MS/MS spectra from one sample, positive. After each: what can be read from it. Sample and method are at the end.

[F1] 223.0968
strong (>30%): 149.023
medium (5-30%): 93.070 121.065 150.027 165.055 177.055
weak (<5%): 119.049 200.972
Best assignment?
Likely Diethyl phthalate, CCOC(=O)c1ccccc1C(=O)OCC or a close isomer (C12H14O4, [M+H]+). Class: Benzene and substituted derivatives. Estimated probability 0.80. Eluted at 1.3 min.
Possible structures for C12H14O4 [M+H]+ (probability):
Diethyl phthalate, CCOC(=O)c1ccccc1C(=O)OCC: 49%
not listed: 51%
Peak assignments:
93.070 C7H9+ (loss of C5H6O4)
119.049 C8H7O+ (loss of C4H8O3)
121.065 C8H9O+ (loss of C4H6O3)
149.023 C8H5O3+ (loss of C4H10O)
165.055 C9H9O3+ (loss of C3H6O)
177.055 C10H9O3+ (loss of C2H6O)

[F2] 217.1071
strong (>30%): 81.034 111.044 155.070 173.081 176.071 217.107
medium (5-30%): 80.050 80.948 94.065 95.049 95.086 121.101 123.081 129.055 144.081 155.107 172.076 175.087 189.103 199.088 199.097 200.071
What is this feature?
Mass differences fit H2O to 199.097. By mass alone: 173.081 C8H13O4+, 155.107 C9H15O2+, 155.070 C8H11O3+, 144.081 C10H10N+, 129.055 C6H9O3+, 123.081 C8H11O+, 111.044 C6H7O2+, 95.086 C7H11+, 95.049 C6H7O+, 94.065 C6H8N+, 81.034 C5H5O+, 80.050 C5H6N+. No confident formula. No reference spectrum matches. Eluted at 1.4 min.

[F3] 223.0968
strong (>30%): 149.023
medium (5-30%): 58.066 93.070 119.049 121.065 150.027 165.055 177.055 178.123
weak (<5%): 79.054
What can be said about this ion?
Likely Diethyl phthalate, CCOC(=O)c1ccccc1C(=O)OCC or a close isomer (C12H14O4, [M+H]+). Estimated probability 0.79. Eluted at 2.8 min.
Possible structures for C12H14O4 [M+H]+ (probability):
Diethyl phthalate, CCOC(=O)c1ccccc1C(=O)OCC: 48%
not listed: 52%
Peak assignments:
79.054 C6H7+ (loss of C6H8O4)
93.070 C7H9+ (loss of C5H6O4)
119.049 C8H7O+ (loss of C4H8O3)
121.065 C8H9O+ (loss of C4H6O3)
149.023 C8H5O3+ (loss of C4H10O)
165.055 C9H9O3+ (loss of C3H6O)
177.055 C10H9O3+ (loss of C2H6O)

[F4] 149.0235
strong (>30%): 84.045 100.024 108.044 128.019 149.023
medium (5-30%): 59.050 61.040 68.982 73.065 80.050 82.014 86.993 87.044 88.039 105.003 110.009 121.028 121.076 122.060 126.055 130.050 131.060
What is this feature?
Best ion formula, uncertain: C8H5O3+. The call may need more than this one scan. Some main peaks are unassigned, so the spectrum may be mixed. Eluted at 2.1 min.

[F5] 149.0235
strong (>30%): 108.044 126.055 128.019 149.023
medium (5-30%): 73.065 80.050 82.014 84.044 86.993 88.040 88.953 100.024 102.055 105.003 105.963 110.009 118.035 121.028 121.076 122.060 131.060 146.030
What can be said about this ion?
Best ion formula, uncertain: C8H5O3+. The call may need more than this one scan. Some main peaks are unassigned, so the spectrum may be mixed. Eluted at 2.5 min.

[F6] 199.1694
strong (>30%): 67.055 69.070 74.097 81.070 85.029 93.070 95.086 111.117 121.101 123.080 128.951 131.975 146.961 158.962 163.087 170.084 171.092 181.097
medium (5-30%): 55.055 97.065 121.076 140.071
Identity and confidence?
Ion formula C12H23O2+; adduct and structure open. Eluted at 1.8 min.

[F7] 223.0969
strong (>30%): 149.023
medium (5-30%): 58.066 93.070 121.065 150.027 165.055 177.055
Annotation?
Likely Diethyl phthalate, CCOC(=O)c1ccccc1C(=O)OCC or a close isomer (C12H14O4, [M+H]+). Class: Benzene and substituted derivatives. Estimated probability 0.79. Eluted at 2.0 min.
Possible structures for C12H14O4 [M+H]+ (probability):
Diethyl phthalate, CCOC(=O)c1ccccc1C(=O)OCC: 48%
not listed: 52%
Peak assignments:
93.070 C7H9+ (loss of C5H6O4)
121.065 C8H9O+ (loss of C4H6O3)
149.023 C8H5O3+ (loss of C4H10O)
165.055 C9H9O3+ (loss of C3H6O)
177.055 C10H9O3+ (loss of C2H6O)

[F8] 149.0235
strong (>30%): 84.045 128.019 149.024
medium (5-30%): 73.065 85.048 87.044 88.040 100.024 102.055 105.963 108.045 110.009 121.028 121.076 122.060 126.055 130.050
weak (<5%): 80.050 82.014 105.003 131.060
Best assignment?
Best ion formula, uncertain: C8H5O3+. May be an in-source fragment. Some main peaks are unassigned, so the spectrum may be mixed. Eluted at 0.9 min.

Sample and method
Source: Homo sapiens
Instrument: Q Exactive
This injection: material: human milk
